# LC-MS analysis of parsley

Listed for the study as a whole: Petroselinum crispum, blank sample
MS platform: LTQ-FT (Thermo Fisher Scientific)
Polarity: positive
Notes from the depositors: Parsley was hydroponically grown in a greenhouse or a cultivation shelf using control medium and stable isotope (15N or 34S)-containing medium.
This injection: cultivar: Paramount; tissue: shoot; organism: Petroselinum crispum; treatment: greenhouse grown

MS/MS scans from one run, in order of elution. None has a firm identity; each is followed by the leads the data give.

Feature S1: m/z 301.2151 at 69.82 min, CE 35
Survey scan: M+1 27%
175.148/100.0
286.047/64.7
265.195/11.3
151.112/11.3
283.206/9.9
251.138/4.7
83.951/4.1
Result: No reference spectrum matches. No formula scored well. Precursor loses 2 H2O to 265.195.

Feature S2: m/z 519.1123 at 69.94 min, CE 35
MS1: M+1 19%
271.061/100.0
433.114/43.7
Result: [M+H]+ of C24H22O13; a weak lead is O=C(O)CC(=O)OCC1OC(Oc2cc(O)c3c(=O)cc(-c4ccc(O)cc4)oc3c2)C(O)C(O)C1O or something close to it. Confidence 0.56.

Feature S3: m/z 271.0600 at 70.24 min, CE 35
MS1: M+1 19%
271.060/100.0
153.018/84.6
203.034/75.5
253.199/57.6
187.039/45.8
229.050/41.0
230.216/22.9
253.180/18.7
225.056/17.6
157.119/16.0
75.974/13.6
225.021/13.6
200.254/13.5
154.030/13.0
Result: Ion formula C15H11O5+; adduct and structure open.

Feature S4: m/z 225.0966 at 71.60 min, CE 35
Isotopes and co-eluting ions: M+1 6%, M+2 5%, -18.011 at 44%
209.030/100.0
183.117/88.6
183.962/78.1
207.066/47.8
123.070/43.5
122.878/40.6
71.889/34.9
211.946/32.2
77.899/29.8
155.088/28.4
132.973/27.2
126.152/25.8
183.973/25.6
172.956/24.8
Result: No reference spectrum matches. No formula scored well.

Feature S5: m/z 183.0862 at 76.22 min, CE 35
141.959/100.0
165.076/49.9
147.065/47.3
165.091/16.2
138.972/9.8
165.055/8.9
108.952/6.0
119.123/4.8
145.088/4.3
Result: Peaks explained: 165.076 C6H13O5+, 147.065 C6H11O4+. Ion formula C6H15O6+; adduct and structure open. Some main peaks are unassigned, so the spectrum may be mixed.

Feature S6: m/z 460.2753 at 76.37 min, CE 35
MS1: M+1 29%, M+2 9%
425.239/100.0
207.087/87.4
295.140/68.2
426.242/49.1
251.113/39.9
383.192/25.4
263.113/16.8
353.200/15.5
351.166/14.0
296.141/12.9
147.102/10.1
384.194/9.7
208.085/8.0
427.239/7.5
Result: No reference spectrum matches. No formula scored well. Precursor loses H2O + NH3 to 425.239.

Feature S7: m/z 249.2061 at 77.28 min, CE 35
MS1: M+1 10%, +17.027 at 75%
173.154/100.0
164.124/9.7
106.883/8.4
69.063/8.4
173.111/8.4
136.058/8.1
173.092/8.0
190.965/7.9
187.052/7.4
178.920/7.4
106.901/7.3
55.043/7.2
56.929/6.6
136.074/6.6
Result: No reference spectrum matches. No formula scored well.

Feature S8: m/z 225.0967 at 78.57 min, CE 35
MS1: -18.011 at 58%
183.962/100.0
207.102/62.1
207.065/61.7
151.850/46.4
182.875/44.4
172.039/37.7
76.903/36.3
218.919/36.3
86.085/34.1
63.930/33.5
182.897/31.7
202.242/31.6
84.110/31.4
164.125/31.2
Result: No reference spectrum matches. No formula scored well.

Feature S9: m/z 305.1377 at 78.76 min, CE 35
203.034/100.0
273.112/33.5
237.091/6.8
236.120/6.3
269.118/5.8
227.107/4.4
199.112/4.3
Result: Tentative composition C17H21O5+. Confidence 0.82.

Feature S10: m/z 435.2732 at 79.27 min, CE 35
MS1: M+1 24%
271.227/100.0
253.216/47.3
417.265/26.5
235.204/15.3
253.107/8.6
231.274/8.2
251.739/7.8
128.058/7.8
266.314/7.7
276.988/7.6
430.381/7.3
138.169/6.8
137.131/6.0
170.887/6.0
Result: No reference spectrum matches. Ranked ion formulas (unconfirmed): C25H39O6+ 0.86. If C25H39O6+: fragment formulas: 271.227 C16H31O3+, 253.216 C16H29O2+.

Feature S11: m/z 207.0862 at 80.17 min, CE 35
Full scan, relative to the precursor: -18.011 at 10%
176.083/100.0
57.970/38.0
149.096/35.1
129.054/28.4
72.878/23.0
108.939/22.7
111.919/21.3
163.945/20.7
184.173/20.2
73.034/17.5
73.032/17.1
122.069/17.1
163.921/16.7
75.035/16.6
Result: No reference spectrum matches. No formula scored well.

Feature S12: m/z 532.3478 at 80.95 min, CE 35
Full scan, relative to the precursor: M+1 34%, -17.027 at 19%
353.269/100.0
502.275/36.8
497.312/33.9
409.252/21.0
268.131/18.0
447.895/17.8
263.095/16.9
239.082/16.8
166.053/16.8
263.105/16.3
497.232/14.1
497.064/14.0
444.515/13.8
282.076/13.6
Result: Tentative composition C27H50NO9+. A better scan would help confirm this. Some main peaks are unassigned, so the spectrum may be mixed.

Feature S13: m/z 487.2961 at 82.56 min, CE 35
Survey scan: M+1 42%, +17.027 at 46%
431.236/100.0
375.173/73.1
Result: Assigned ions: 431.236 C25H36O4P+, 375.173 C21H28O4P+. [M+H]+ of C29H43O4P, probably CC(C)(C)c1cc2c(c(C(C)(C)C)c1)OP(=O)(O)Oc1c(cc(C(C)(C)C)cc1C(C)(C)C)C2. Likely class: Organic phosphoric acids and derivatives. Confidence 0.71.
Ranked candidates for C29H43O4P [M+H]+: CC(C)(C)c1cc2c(c(C(C)(C)C)c1)OP(=O)(O)Oc1c(cc(C(C)(C)C)cc1C(C)(C)C)C2: 0.71; not listed: 0.29

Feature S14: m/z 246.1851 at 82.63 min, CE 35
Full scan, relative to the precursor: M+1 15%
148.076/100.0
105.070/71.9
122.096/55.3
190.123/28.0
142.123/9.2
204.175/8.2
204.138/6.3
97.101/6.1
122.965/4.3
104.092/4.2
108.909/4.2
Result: Likely formula C16H23NO ([M+H]+, ion C16H24NO+). Confidence 0.75.
Ranked candidates for C16H25NO2 [M+H-H2O]+: CCCCCC(O)CC(=O)NCCc1ccccc1 (in silico): 0.13; not listed: 0.87

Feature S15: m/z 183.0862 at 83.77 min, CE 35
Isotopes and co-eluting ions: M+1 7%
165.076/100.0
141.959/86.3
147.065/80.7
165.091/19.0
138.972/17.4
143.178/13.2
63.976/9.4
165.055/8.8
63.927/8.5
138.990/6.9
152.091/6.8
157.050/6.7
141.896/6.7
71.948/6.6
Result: [M+H]+ of C6H14O6; probably Mannitol, OCC(O)C(O)C(O)C(O)CO or a near isomer. Confidence 0.78.
Ranked candidates for C6H14O6 [M+H]+: Mannitol, OCC(O)C(O)C(O)C(O)CO: 0.78; not listed: 0.22

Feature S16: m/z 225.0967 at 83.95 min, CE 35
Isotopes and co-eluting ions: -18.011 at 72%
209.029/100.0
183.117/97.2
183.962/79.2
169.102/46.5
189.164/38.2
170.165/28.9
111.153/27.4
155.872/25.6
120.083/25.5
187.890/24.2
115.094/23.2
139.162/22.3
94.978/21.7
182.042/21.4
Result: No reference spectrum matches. No formula scored well.

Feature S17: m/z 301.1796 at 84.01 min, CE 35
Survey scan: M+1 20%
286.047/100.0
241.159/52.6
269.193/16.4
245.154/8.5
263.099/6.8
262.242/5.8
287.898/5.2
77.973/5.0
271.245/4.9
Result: Fragments: 245.154 C16H21O2+, 241.159 C17H21O+. Tentative composition C19H25O3+. Some main peaks are unassigned, so the spectrum may be mixed.

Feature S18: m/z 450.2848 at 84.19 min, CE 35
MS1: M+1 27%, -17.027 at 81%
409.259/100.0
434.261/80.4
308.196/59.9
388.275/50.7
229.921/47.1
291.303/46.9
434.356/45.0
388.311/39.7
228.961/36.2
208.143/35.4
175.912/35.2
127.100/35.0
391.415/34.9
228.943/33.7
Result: Tentative composition C25H40NO6+. Some main peaks are unassigned, so the spectrum may be mixed.

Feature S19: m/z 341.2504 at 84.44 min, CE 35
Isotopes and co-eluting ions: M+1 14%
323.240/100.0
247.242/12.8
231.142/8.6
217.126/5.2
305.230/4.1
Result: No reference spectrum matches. Ranked ion formulas (unconfirmed): C20H37O2S+ 0.11. Precursor loses H2O to 323.240.

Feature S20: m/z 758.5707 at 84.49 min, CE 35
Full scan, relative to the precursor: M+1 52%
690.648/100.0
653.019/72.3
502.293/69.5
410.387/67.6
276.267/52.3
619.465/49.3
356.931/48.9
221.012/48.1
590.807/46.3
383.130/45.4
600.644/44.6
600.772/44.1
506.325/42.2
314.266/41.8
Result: Tentative composition C42H81NO8P+. A better scan would help confirm this. Some main peaks are unassigned, so the spectrum may be mixed.

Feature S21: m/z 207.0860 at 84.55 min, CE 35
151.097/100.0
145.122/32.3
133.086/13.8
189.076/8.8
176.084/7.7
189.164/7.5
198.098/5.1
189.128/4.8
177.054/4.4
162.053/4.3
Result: Tentative composition C8H15O6+. The call may need more than this one scan. Confidence 0.81.

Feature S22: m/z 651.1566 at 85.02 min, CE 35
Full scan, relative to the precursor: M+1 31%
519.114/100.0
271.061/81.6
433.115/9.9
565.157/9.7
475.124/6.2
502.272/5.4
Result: Fragments: 565.157 C26H29O14+, 519.114 C24H23O13+, 433.115 C21H21O10+, 271.061 C15H11O5+. Likely formula C29H30O17 ([M+H]+, ion C29H31O17+). Confidence 0.72.

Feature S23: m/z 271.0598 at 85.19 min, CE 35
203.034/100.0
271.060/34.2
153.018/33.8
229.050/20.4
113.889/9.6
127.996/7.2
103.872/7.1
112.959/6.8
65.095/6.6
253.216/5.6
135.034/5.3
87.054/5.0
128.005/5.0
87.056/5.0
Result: Tentative composition C15H11O5+. Confidence 0.85.

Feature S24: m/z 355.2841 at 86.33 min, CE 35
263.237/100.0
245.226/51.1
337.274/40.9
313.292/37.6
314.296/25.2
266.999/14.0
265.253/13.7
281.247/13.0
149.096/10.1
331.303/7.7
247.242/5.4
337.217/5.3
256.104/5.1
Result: Probably MG 18:2, C21H38O4, as [M+H]+. Confidence 0.74.

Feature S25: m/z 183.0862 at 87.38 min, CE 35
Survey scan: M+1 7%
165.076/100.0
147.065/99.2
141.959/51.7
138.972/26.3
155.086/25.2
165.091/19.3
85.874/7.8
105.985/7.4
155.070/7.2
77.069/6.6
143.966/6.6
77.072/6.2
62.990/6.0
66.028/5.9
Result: Assigned ions: 165.076 C6H13O5+, 147.065 C6H11O4+. [M+H]+ of C6H14O6; probably Mannitol, OCC(O)C(O)C(O)C(O)CO or a near isomer. Confidence 0.76.
Ranked candidates for C6H14O6 [M+H]+: Mannitol, OCC(O)C(O)C(O)C(O)CO: 0.76; not listed: 0.24

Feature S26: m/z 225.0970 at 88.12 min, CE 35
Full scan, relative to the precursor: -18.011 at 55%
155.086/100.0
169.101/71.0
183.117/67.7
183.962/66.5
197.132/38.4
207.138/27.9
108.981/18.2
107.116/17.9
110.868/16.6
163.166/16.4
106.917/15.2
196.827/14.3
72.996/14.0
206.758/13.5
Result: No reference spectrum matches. No formula scored well.

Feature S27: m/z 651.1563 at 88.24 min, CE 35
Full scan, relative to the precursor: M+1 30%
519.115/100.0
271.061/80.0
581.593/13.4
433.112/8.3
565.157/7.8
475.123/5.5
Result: Likely formula C29H30O17 ([M+H]+, ion C29H31O17+). Confidence 0.72.

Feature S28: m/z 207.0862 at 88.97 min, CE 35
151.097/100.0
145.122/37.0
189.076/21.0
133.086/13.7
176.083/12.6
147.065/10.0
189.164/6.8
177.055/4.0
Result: Likely formula C8H14O6 ([M+H]+, ion C8H15O6+). Confidence 0.84.

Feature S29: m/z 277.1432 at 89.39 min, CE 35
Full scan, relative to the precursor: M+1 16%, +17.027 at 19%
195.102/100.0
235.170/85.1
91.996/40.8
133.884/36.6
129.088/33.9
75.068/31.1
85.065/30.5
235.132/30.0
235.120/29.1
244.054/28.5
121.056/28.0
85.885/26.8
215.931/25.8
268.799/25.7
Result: Tentative composition C16H21O4+. Some main peaks are unassigned, so the spectrum may be mixed.
